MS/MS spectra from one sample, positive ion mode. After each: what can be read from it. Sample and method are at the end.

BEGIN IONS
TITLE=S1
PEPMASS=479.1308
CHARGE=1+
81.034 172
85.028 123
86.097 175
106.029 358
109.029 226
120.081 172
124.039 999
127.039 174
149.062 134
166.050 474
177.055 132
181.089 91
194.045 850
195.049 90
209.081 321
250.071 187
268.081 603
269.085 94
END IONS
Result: Ranked ion formulas (unconfirmed): C21H23N2O11+ (score 0.49, explains 93%). Low-mass fragments fit 127.039 C6H7O3+, 124.039 C6H6NO2+, 120.081 C8H10N+, 109.029 C6H5O2+, 86.097 C5H12N+, 85.028 C4H5O2+, 81.034 C5H5O+. Possible markers: 120.081 (phenylalanine immonium), 86.097 (leucine or isoleucine immonium). RT 2.6 min.

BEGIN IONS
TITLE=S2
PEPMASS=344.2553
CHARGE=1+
86.097 961 C5H12N+
97.066 124
98.975 209
116.987 118
131.003 89
158.996 178
163.039 197 C9H7O3+ (loss of C8H27N3O)
173.012 408
177.009 153
177.055 200 C10H9O3+ (loss of C7H25N3O)
185.165 999 C10H21N2O+ (loss of C7H13NO3)
186.172 115
191.026 238
201.010 111
202.989 123
213.160 404 C11H21N2O2+ (loss of C6H13NO2)
219.017 142
245.001 187
END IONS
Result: Best ion formula, uncertain: C17H34N3O4+. The call may need more than this one scan. RT 2.5 min.

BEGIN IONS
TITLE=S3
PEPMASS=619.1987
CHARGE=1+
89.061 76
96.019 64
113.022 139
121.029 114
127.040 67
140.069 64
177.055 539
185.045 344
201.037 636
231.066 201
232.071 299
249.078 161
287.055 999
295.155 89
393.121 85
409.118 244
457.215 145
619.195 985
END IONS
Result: Low-mass fragments fit 96.019 C3H2N3O+, 89.061 C4H9O2+. RT 2.6 min.

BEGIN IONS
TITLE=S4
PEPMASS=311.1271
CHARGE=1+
85.029 120 C4H5O2+
105.071 89
107.050 88 C7H7O+
137.060 656 C8H9O2+ (loss of C11H10O2)
149.025 131
149.062 94
151.041 220
161.060 179 C10H9O2+ (loss of C9H10O2)
187.075 302 C12H11O2+ (loss of C7H8O2)
191.088 168
219.081 420 C16H11O+ (loss of C3H8O3)
220.089 113 C16H12O+•
247.079 220
251.107 999 C17H15O2+ (loss of C2H4O2)
252.110 272
279.101 687 C18H15O3+ (loss of CH4O)
280.105 230
296.108 105
END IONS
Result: Best ion formula, uncertain: C19H19O4+. This scan alone may not settle the call. RT 2.7 min.

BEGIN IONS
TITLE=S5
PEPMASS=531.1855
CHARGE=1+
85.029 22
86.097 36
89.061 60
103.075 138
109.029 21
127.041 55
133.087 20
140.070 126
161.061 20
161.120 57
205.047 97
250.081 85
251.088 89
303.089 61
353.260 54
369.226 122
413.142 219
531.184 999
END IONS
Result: Low-mass fragments fit 109.029 C6H5O2+, 103.075 C5H11O2+, 86.097 C5H12N+, 85.029 C4H5O2+. Possible markers: 86.097 (leucine or isoleucine immonium). RT 2.6 min.

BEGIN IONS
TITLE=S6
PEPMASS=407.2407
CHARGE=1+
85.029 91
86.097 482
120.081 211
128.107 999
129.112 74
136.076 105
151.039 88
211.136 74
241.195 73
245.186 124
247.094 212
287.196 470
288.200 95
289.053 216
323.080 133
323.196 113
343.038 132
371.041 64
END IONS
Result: Low-mass fragments fit 128.107 C7H14NO+, 120.081 C8H10N+, 86.097 C5H12N+. Possible markers: 120.081 (phenylalanine immonium), 86.097 (leucine or isoleucine immonium). RT 2.5 min.

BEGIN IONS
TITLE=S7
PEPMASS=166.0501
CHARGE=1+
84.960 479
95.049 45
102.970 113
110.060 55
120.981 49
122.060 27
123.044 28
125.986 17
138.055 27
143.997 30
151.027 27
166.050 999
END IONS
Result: Likely calcium adduct ion: CaC2H12N3O3+. RT 2.7 min.

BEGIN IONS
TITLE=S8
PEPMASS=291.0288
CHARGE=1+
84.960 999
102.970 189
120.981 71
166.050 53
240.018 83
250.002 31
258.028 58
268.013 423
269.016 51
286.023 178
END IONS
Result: Likely calcium adduct ion: CaC11H11N2O5+. RT 2.6 min.

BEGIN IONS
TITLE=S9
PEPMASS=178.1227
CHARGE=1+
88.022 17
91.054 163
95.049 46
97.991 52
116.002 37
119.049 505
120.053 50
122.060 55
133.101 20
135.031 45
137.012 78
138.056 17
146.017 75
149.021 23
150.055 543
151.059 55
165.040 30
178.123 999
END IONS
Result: The ion is C11H16NO+. RT 2.5 min.

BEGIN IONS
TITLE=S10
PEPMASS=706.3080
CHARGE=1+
127.039 337 C6H7O3+
140.070 881
149.062 127
155.070 130 C8H11O3+
167.070 178 C9H11O3+
177.057 115 C13H7N+•
181.052 137 C12H7NO+•
187.078 126
209.084 229 C14H11NO+•
233.081 309 C13H13O4+
263.092 154 C14H15O5+
327.123 152 C19H19O5+
343.118 149 C19H19O6+
357.134 215 C20H21O6+
375.144 999 C20H23O7+
376.148 234
385.127 194 C21H21O7+
403.138 480 C21H23O8+
END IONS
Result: The ion is C35H48NO14+. This scan alone may not settle the call. RT 2.5 min.

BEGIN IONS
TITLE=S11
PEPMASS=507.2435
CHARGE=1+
106.029 45
124.039 115
196.060 32
224.055 126
268.081 99
273.167 280 C12H26NaO5+
274.170 36
345.189 999 C15H30NaO7+ (loss of C6H10O5)
346.192 205
507.251 154
END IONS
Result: Likely formula C21H40O12 ([M+Na]+, ion C21H40NaO12+). RT 2.5 min.

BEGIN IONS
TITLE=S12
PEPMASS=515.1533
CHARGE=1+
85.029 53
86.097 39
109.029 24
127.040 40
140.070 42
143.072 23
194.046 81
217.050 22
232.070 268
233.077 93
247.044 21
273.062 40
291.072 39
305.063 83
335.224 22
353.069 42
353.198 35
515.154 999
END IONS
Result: Low-mass fragments fit 109.029 C6H5O2+, 86.097 C5H12N+. RT 2.6 min.

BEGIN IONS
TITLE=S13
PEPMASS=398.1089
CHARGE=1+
85.029 31
97.029 47 C5H5O2+
113.025 34
127.041 42
141.020 32
143.036 35
145.028 122 C9H5O2+
177.055 999 C10H9O3+
178.058 118
195.065 512 C10H11O4+
196.069 57
237.110 69
END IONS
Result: Best ion formula, uncertain: C17H20NO10+. Another ion of the same compound would help confirm this. RT 2.6 min.

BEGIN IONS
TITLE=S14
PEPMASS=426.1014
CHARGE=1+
85.029 66 C4H5O2+
111.005 42 C3H4NaO3+
176.032 999 C7H7NNaO3+
177.035 92
185.042 322 C6H10NaO5+
263.125 34
265.141 70
338.084 229 C13H17NNaO8+ (loss of C3H4O3)
339.088 40
426.101 623 C16H21NNaO11+ precursor
END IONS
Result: Likely formula C16H21NO11 ([M+Na]+, ion C16H21NNaO11+). RT 2.6 min.

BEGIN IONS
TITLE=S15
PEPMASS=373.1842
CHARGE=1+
85.028 55 C4H5O2+
86.097 35
109.030 29
127.039 61 C6H7O3+
166.050 86
175.078 30
185.042 202 C6H10NaO5+ (loss of C10H20O3)
194.045 76
211.102 47
211.131 857 C10H20NaO3+ (loss of C6H10O5)
212.134 108
373.184 999 C16H30NaO8+ precursor
END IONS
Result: Best ion formula, uncertain: C16H30NaO8+. RT 2.6 min.

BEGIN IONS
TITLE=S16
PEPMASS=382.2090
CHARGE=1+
85.029 388 C4H5O2+
87.008 94 C3H3O3+
89.060 124 C4H9O2+
97.028 246 C5H5O2+
105.018 197 C3H5O4+
105.070 143 C8H9+
109.028 110 C6H5O2+
120.081 95
121.101 129 C9H13+
127.039 389 C6H7O3+
139.112 230 C9H15O+
145.050 241 C6H9O4+
159.029 127 C6H7O5+
185.117 119 C10H17O3+ (loss of C6H15NO6)
203.128 999 C10H19O4+ (loss of C6H13NO5)
204.131 142
221.115 773
231.050 92
END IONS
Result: Best ion formula, uncertain: C16H32NO9+. The call may need more than this one scan. RT 2.7 min.

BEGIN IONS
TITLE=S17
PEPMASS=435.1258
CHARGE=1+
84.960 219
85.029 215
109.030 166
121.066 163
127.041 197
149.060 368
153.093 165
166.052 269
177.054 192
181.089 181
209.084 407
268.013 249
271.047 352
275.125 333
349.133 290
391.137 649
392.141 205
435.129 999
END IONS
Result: Best ion formula, uncertain: C19H24NaO10+. This scan alone may not settle the call. RT 2.6 min.

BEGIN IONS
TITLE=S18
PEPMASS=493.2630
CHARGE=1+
149.060 43 C9H9O2+
153.091 14 C9H13O2+
155.118 21
163.039 18 C9H7O3+
167.070 16 C9H11O3+
177.055 46 C10H9O3+
181.086 34 C10H13O3+
182.093 14 C10H14O3+•
191.070 15 C11H11O3+
192.078 24 C11H12O3+•
209.081 136 C11H13O4+
210.088 32
223.060 127 C11H11O5+
226.071 14
265.086 29
331.209 102 C15H32NaO6+ (loss of C6H10O5)
332.212 21
493.262 999 C21H42NaO11+ precursor
END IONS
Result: Best ion formula, uncertain: C21H42NaO11+. This scan alone may not settle the call. RT 2.5 min.

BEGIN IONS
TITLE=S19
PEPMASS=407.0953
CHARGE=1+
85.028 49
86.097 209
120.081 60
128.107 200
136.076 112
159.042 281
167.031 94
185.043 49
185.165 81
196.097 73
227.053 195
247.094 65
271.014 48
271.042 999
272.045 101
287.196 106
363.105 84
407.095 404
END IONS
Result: Low-mass fragments fit 136.076 C8H10NO+, 128.107 C7H14NO+, 120.081 C8H10N+, 86.097 C5H12N+. Possible markers: 86.097 (leucine or isoleucine immonium). RT 2.6 min.

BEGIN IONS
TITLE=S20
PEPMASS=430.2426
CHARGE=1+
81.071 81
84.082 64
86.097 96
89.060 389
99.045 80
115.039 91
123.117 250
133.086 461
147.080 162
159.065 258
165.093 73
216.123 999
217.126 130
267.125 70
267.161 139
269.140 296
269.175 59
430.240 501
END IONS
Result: Low-mass fragments fit 133.086 C6H13O3+, 123.117 C9H15+, 115.039 C5H7O3+, 89.060 C4H9O2+, 86.097 C5H12N+, 81.071 C6H9+. Possible markers: 133.086 (polyethylene glycol unit), 89.060 (polyethylene glycol unit). RT 2.6 min.

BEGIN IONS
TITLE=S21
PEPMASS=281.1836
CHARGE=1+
81.034 77 C5H5O+
81.071 82 C6H9+
83.086 70 C6H11+ (loss of C7H15N2NaO3)
84.045 134 C4H6NO+ (loss of C9H20NNaO2)
85.029 72 C4H5O2+ (loss of C9H21N2NaO)
91.054 197 C7H7+ (loss of C6H19N2NaO3)
95.087 86
97.102 59 C7H13+ (loss of C6H13N2NaO3)
102.056 87
109.030 72
119.050 70
121.028 401 C7H5O2+ (loss of C6H21N2NaO)
121.102 38 C9H13+ (loss of C4H13N2NaO3)
127.040 38
139.041 73
144.066 283 C6H10NO3+ (loss of C7H16NNa)
145.071 81
281.183 999 C13H26N2NaO3+ precursor
END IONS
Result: [M+Na]+ of C13H26N2O3; probably Leu-leu-ome, COC(=O)C(CC(C)C)NC(=O)C(N)CC(C)C or a near isomer. Likely class: Carboxylic acids and derivatives. Another ion of the same compound would help confirm this. RT 2.6 min.

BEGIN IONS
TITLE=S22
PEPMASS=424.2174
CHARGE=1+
85.029 187
97.029 133
109.030 136
121.101 214 C9H13+
127.039 271 C6H7O3+
129.056 173
149.098 154
163.114 139
167.107 402 C10H15O2+
181.122 176 C11H17O2+
185.118 428 C10H17O3+
191.109 262
209.118 379 C12H17O3+
227.128 999 C12H19O4+ (loss of C6H15NO6)
228.135 132
245.138 378 C12H21O5+ (loss of C6H13NO5)
263.095 300
263.129 601
END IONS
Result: Likely formula C18H30O10 ([M+NH4]+, ion C18H34NO10+). RT 2.5 min.

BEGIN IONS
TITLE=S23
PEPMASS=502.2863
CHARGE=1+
85.029 90 C4H5O2+
86.097 73
87.045 75 C4H7O2+
89.060 337 C4H9O2+
103.076 156 C5H11O2+
109.029 50 C6H5O2+
117.092 83
127.039 107 C6H7O3+
131.070 999 C6H11O3+
132.075 75
133.088 191
140.068 201
161.062 44
177.115 61
189.114 43
232.074 91
323.207 141 C15H31O7+ (loss of C6H13NO5)
447.354 62
END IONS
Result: Likely formula C21H40O12 ([M+NH4]+, ion C21H44NO12+). RT 2.5 min.

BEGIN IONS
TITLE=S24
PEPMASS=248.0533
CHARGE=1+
81.034 622 C5H5O+ (loss of C7H5NO4)
85.029 930 C4H5O2+ (loss of C8H5NO3)
87.008 422 C3H3O3+ (loss of C9H7NO2)
95.086 31
97.029 599 C5H5O2+ (loss of C7H5NO3)
99.044 474
105.019 200 C3H5O4+ (loss of C9H5NO)
105.034 100 C7H5O+ (loss of C5H5NO4)
105.070 100
109.028 668 C6H5O2+ (loss of C6H5NO3)
124.087 349
127.039 999 C6H7O3+ (loss of C6H3NO2)
129.019 61
145.050 94
159.031 53
226.049 68
231.053 117 C12H9NO4+•
248.053 114 C12H10NO5+ precursor
END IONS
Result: Best ion formula, uncertain: C12H10NO5+. RT 2.6 min.

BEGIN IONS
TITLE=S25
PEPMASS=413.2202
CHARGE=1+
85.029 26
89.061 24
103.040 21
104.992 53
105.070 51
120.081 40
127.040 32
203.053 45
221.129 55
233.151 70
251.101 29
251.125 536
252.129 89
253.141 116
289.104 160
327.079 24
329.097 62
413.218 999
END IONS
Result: Low-mass fragments fit 120.081 C8H10N+, 105.070 C8H9+. RT 2.6 min.

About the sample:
Species: Zea mays with Bacillus subtilis
MS platform: Q-Exactive
Preparation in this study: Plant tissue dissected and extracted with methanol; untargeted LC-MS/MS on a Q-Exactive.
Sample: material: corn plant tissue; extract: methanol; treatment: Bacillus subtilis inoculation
Study: Corn-Bacillus Interaction V
